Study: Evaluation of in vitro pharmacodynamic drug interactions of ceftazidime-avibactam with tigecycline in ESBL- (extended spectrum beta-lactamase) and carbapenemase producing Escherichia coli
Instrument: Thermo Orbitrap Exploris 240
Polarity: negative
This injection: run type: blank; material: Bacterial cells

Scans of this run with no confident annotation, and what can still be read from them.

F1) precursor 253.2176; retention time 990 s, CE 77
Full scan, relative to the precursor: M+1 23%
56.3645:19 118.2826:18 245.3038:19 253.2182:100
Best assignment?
Ion formula C16H29O2-; adduct and structure open. A better scan would help confirm this.

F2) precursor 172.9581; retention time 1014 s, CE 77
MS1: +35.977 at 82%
59.9675:3 74.9423:2 76.9702:28[CHO2S- (CH4O3S lost)] 98.9054:2 136.9370:4[C2HO3S2- (2 H2O lost)] 154.9477:100[C2H3O4S2- (H2O lost)] 172.9586:9[C2H5O5S2- (precursor)]
Best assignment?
Tentative composition C2H5O5S2-. Another ion of the same compound would help confirm this. Confidence 0.83.

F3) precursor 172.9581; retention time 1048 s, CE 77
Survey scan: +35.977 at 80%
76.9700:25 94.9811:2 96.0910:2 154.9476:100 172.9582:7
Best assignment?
Reads as inorganic or metal-containing ion. Confidence 0.80.

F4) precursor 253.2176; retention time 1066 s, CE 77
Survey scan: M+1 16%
176.8800:16 209.1544:19[C13H21O2- (C3H8 lost)] 253.2177:100[C16H29O2- (precursor)]
Best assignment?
Ion formula C16H29O2-; adduct and structure open. A better scan would help confirm this. Confidence 0.93.

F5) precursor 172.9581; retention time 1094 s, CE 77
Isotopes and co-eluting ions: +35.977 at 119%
53.7844:5 66.1264:3 76.9702:35[CHO2S- (CH4O3S lost)] 154.9477:100[C2H3O4S2- (H2O lost)] 172.9583:6[C2H5O5S2- (precursor)]
What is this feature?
Tentative composition C2H5O5S2-. A better scan would help confirm this. Confidence 0.77.

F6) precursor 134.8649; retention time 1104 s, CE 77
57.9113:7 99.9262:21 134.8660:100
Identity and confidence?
Reads as inorganic or metal-containing ion. A better scan would help confirm this. Confidence 0.78. The spectrum may be mixed.

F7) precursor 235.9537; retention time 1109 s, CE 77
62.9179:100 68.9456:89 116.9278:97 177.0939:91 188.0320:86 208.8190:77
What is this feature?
Reads as inorganic or metal-containing ion. Confidence 0.65.

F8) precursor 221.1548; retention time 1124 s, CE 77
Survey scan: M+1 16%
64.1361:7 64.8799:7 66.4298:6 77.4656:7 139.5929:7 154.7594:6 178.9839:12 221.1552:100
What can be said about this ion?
Tentative composition C14H21O2-. A better scan would help confirm this.

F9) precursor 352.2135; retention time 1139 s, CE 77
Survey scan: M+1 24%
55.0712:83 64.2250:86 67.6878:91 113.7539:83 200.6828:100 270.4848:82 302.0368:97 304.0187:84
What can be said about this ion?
Tentative composition C19H30NO5-. A better scan would help confirm this. Some main peaks are unassigned, so the spectrum may be mixed.

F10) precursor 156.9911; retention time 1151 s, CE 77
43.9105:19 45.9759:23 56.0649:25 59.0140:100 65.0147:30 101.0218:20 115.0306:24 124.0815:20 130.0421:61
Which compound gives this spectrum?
Mass differences fit H3PO4 to 59.0140. Formula: undetermined. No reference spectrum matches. The spectrum may be mixed.

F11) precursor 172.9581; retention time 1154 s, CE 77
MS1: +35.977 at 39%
46.8524:5 49.2141:5 76.9701:31[CHO2S- (CH4O3S lost)] 85.7118:5 88.2480:5 119.7560:5 154.9476:100[C2H3O4S2- (H2O lost)] 160.7533:4 162.8612:5
Which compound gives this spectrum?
Tentative composition C2H5O5S2-. Confidence 0.85.

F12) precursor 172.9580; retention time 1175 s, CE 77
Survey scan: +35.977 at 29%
44.4589:4 74.5930:5 76.9701:25[CHO2S- (CH4O3S lost)] 78.6261:4 79.0618:5 97.3656:5 110.4028:4 150.3014:4 154.9477:100[C2H3O4S2- (H2O lost)]
What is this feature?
Tentative composition C2H5O5S2-. Confidence 0.64.

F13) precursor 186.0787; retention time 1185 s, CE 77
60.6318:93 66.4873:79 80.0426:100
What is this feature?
Tentative composition C9H8N5-. A better scan would help confirm this. Some main peaks are unassigned, so the spectrum may be mixed.

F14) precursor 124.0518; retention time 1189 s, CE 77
41.0147:100 42.6255:49 43.4009:47 82.0414:89[C3H4N3- (C2H2O lost)] 108.7565:44
What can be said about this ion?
Likely formula C5H7N3O ([M-H]-, ion C5H6N3O-). A better scan would help confirm this. Confidence 0.87.

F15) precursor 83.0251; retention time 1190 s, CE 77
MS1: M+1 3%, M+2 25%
41.0146:36 41.9987:11[CNO- (C2H3N lost)] 57.4401:6 83.0253:100[C3H3N2O- (precursor)]
Annotation?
Likely formula C3H4N2O ([M-H]-, ion C3H3N2O-). Confidence 0.98.
Candidates for C3H4N2O [M-H]-, with the chance of each: N-cyanoacetamide, CC(=O)NC#N 35%; none of these 65%
